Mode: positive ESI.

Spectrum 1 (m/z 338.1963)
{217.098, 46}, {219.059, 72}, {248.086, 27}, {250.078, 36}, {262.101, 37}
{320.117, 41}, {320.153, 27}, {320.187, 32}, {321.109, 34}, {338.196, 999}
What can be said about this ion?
Tentative composition C18H28NO5+. Another ion of the same compound would help confirm this. RT 0.7 min.

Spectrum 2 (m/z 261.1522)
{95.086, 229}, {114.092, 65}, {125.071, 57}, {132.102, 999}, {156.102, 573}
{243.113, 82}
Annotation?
Fragments with one fitting formula: 132.102 C6H14NO2+, 95.086 C7H11+. RT 0.7 min.

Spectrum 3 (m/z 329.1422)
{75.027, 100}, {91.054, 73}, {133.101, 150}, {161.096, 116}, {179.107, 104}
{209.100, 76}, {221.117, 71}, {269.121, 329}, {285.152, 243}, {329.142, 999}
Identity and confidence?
Losses from the precursor: CO2 to 285.152, C2H4O2 to 269.121. Ranked ion formulas (unconfirmed): C16H25O5S+ (93% of fragment height). If right, neutral C16H24O5S, [M+H]+. Under C16H25O5S+: assigned ions: 285.152 C15H25O3S+, 269.121 C14H21O3S+, 221.117 C13H17O3+, 209.100 C12H17OS+, 179.107 C11H15O2+, 161.096 C11H13O+, 91.054 C7H7+, 75.027 C3H7S+. RT 0.8 min.

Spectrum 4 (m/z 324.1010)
{95.060, 216} = C5H7N2+, {96.068, 197}, {127.032, 264} = C5H7N2S+, {138.103, 160} = C7H12N3+, {193.043, 342} = C9H9N2OS+
{249.069, 187} = C12H13N2O2S+ (loss of C2H5NO2), {280.112, 156} = C13H18N3O2S+ (loss of CO2), {306.099, 168}, {307.128, 181}, {324.103, 999} = precursor
Annotation?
Tentative composition C14H18N3O4S+. This scan alone may not settle the call. (p = 0.80). RT 1.2 min.

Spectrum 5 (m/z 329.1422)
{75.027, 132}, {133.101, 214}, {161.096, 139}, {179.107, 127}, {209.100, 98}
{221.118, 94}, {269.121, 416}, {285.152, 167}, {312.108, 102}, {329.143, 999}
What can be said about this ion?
Losses from the precursor: CO2 to 285.152, C2H4O2 to 269.121. Ranked ion formulas (unconfirmed): C16H25O5S+ (83% of fragment height). If right, neutral C16H24O5S, [M+H]+. Under C16H25O5S+: main product ions: 285.152 C15H25O3S+, 269.121 C14H21O3S+, 221.118 C13H17O3+, 209.100 C12H17OS+, 179.107 C11H15O2+, 161.096 C11H13O+, 75.027 C3H7S+. RT 1.9 min.

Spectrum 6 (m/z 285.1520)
{91.054, 55} = C7H7+, {93.070, 31} = C7H9+, {97.065, 37} = C6H9O+, {119.086, 129} = C9H11+, {159.117, 37} = C12H15+
{177.127, 32} = C12H17O+, {195.138, 38} = C12H19O2+ (loss of C3H6OS), {225.131, 132} = C13H21OS+ (loss of C2H4O2), {268.118, 32}, {285.152, 999} = precursor
What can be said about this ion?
Tentative composition C15H25O3S+. (p = 0.85). RT 2.5 min.

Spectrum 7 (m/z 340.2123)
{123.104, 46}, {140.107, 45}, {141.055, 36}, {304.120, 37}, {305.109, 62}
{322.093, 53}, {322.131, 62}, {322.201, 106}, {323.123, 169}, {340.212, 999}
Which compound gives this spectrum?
Tentative composition C18H30NO5+. RT 2.6 min.

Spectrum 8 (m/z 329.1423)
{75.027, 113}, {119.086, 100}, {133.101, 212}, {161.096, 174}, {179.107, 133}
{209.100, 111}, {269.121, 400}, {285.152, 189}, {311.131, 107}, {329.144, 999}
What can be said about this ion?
Losses from the precursor: H2O to 311.131, CO2 to 285.152, C2H4O2 to 269.121. Ranked ion formulas (unconfirmed): C16H25O5S+ (91% of fragment height). Under C16H25O5S+: peaks explained: 311.131 C16H23O4S+, 285.152 C15H25O3S+, 269.121 C14H21O3S+, 209.100 C12H17OS+, 179.107 C11H15O2+, 161.096 C11H13O+, 119.086 C9H11+, 75.027 C3H7S+. RT 2.6 min.

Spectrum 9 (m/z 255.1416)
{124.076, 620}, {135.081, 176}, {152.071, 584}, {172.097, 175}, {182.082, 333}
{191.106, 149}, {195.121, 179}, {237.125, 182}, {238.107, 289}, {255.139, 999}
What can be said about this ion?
Losses from the precursor: C2H4O2 to 195.121. Fragments with one fitting formula: 172.097 C8H14NO3+, 135.081 C9H11O+. RT 2.9 min.

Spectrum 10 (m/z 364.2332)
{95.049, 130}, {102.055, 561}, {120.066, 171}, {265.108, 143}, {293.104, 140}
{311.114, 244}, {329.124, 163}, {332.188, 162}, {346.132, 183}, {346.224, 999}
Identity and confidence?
Tentative composition C17H34NO7+. RT 3.0 min.

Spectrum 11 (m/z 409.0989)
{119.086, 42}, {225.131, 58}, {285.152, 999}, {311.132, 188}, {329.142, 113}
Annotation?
Losses from the precursor: SO3 to 329.142. Ranked ion formulas (unconfirmed): C16H25O8S2+ (97% of fragment height). RT 3.7 min.

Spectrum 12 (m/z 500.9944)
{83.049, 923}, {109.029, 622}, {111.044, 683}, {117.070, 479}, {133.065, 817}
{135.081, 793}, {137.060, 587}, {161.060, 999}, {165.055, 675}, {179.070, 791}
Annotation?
Fragments with one fitting formula: 137.060 C8H9O2+, 135.081 C9H11O+, 117.070 C9H9+, 111.044 C6H7O2+, 109.029 C6H5O2+, 83.049 C5H7O+. RT 3.8 min.

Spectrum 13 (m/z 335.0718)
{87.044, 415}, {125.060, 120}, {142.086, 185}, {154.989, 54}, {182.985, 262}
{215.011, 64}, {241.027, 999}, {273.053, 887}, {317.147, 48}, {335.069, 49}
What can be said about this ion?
Reads as metal adduct ion. (p = 0.54). RT 3.9 min.

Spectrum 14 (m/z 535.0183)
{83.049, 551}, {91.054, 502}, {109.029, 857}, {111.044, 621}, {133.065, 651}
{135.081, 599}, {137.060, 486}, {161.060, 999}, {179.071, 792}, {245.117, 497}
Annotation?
Fragments with one fitting formula: 137.060 C8H9O2+, 135.081 C9H11O+, 111.044 C6H7O2+, 109.029 C6H5O2+, 91.054 C7H7+, 83.049 C5H7O+. Possible markers: 91.054 (benzyl or tropylium). RT 3.9 min.

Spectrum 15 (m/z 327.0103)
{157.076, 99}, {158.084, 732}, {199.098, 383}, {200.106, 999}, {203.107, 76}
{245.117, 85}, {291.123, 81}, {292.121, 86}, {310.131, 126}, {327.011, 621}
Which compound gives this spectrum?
No annotation. RT 4.2 min.

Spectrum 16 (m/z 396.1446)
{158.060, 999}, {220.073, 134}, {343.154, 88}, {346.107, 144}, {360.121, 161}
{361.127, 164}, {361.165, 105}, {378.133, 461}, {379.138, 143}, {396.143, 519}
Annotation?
C22H22NO6+; most likely C22H21NO6 as [M+H]+. No structure assigned. RT 4.5 min.

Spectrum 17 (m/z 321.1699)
{105.070, 359} = C8H9+, {129.037, 754}, {145.101, 359}, {149.060, 424} = C9H9O2+, {215.107, 365} = C14H15O2+
{261.149, 857} = C16H21O3+ (loss of C2H4O2), {285.149, 433} = C18H21O3+ (loss of 2 H2O), {289.118, 412}, {303.127, 487}, {303.160, 999}
Best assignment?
The ion is C18H25O5+. (p = 1.00). RT 4.9 min.

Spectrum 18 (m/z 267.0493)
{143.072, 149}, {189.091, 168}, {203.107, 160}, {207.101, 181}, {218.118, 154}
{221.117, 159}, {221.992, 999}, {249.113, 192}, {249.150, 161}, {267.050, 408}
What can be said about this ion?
C12H16BrN2+; most likely C12H15BrN2 as [M+H]+. No structure assigned. RT 5.0 min.

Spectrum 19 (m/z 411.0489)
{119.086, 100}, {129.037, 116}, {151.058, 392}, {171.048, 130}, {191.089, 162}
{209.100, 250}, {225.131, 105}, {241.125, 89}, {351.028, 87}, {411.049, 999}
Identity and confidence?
Losses from the precursor: C2H4O2 to 351.028. Ranked ion formulas (unconfirmed): C16H20BrN4O2S+ (87% of fragment height). If right, neutral C16H19BrN4O2S, [M+H]+. Under C16H20BrN4O2S+: assigned ions: 351.028 C14H16BrN4S+, 209.100 C12H17OS+, 191.089 C12H15S+, 171.048 C8H11O2S+, 151.058 C9H11S+, 129.037 C6H9OS+, 119.086 C9H11+. RT 5.0 min.

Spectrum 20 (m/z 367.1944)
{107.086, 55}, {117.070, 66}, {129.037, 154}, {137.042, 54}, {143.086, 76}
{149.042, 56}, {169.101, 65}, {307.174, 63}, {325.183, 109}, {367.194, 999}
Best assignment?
Losses from the precursor: C2H2O to 325.183, C2H4O2 to 307.174. Ranked ion formulas (unconfirmed): C20H31O4S+ (91% of fragment height). Under C20H31O4S+: assigned ions: 325.183 C18H29O3S+, 307.174 C18H27O2S+, 169.101 C13H13+, 149.042 C9H9S+, 143.086 C11H11+, 137.042 C8H9S+, 129.037 C6H9OS+, 117.070 C9H9+, 107.086 C8H11+. RT 5.1 min.

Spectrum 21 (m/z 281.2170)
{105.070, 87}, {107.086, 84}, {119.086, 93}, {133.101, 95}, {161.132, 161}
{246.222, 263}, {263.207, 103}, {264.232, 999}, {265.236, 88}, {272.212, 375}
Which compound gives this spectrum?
Losses from the precursor: H2O to 263.207. RT 5.2 min.

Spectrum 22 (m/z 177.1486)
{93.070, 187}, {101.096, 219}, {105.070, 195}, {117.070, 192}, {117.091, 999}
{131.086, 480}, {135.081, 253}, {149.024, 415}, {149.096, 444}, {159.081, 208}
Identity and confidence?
C9H21O3+; most likely C9H20O3 as [M+H]+. No structure assigned. RT 5.4 min.

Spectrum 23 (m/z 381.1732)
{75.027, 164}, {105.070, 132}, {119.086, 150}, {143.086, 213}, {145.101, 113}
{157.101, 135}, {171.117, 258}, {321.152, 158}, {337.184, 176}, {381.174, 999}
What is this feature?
Losses from the precursor: CO2 to 337.184, C2H4O2 to 321.152. Ranked ion formulas (unconfirmed): C20H29O5S+ (96% of fragment height). Under C20H29O5S+: assigned ions: 337.184 C19H29O3S+, 321.152 C18H25O3S+, 171.117 C13H15+, 157.101 C12H13+, 143.086 C11H11+, 119.086 C9H11+, 105.070 C8H9+, 75.027 C3H7S+. RT 5.4 min.

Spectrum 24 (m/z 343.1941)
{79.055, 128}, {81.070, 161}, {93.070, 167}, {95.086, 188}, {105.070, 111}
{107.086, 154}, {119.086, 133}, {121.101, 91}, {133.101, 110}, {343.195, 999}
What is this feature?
Ranked ion formulas (unconfirmed): C18H31O4S+ (92% of fragment height). Under C18H31O4S+: fragment formulas: 121.101 C9H13+, 119.086 C9H11+, 107.086 C8H11+, 105.070 C8H9+, 95.086 C7H11+, 93.070 C7H9+, 81.070 C6H9+, 79.055 C6H7+. RT 5.6 min.

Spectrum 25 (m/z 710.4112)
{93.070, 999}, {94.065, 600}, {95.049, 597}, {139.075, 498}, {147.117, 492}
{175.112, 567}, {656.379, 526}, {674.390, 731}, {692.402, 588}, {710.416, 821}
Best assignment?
Losses from the precursor: H2O to 692.402, 2 H2O to 674.390, 3 H2O to 656.379. Ranked ion formulas (unconfirmed): C37H60NO12+ (100% of fragment height). Under C37H60NO12+: fragment formulas: 692.402 C37H58NO11+, 674.390 C37H56NO10+, 656.379 C37H54NO9+, 175.112 C12H15O+, 147.117 C11H15+, 139.075 C8H11O2+, 95.049 C6H7O+, 94.065 C6H8N+, 93.070 C7H9+. RT 5.6 min.

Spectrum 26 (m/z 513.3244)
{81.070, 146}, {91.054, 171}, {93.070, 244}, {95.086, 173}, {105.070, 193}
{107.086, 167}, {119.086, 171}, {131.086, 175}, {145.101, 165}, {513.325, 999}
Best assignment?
Ranked ion formulas (unconfirmed): C28H49O6S+ (100% of fragment height). If right, neutral C28H48O6S, [M+H]+. Under C28H49O6S+: fragments: 131.086 C10H11+, 119.086 C9H11+, 107.086 C8H11+, 105.070 C8H9+, 95.086 C7H11+, 93.070 C7H9+, 91.054 C7H7+, 81.070 C6H9+. RT 5.7 min.

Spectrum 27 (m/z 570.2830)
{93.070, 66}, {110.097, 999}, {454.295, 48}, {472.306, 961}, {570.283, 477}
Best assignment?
Losses from the precursor: H3PO4 to 472.306. Ranked ion formulas (unconfirmed): C28H45NO9P+ (96% of fragment height). If right, neutral C28H44NO9P, [M+H]+. Under C28H45NO9P+: main product ions: 472.306 C28H42NO5+, 110.097 C7H12N+, 93.070 C7H9+. RT 5.8 min.

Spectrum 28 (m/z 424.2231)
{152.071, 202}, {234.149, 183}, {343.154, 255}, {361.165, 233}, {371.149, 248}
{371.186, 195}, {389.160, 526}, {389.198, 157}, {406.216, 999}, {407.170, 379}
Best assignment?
Fragments with one fitting formula: 152.071 C8H10NO2+. RT 5.8 min.

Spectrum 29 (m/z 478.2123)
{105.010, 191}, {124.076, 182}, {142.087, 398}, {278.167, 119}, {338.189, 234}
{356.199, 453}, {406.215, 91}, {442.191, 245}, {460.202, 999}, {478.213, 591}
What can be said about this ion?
Losses from the precursor: H2O to 460.202, 2 H2O to 442.191. Fragments with one fitting formula: 142.087 C7H12NO2+, 124.076 C7H10NO+. Ranked ion formulas (unconfirmed): C23H38Cl2NO5+ (97% of fragment height). RT 5.9 min.

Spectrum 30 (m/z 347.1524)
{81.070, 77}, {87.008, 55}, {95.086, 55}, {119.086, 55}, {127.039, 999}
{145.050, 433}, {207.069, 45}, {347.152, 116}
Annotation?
Ranked ion formulas (unconfirmed): C16H27O6S+ (90% of fragment height). Under C16H27O6S+: main product ions: 207.069 C8H15O4S+, 145.050 C6H9O4+, 127.039 C6H7O3+, 119.086 C9H11+, 95.086 C7H11+, 87.008 C3H3O3+, 81.070 C6H9+. RT 5.9 min.

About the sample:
Source given for the study: Ocean Environmental Samples
Instrument: Q Exactive
Run details: method: Q Exactive LC-MS
Title: 220420 PlumesBlooms EnvMetabOrbi
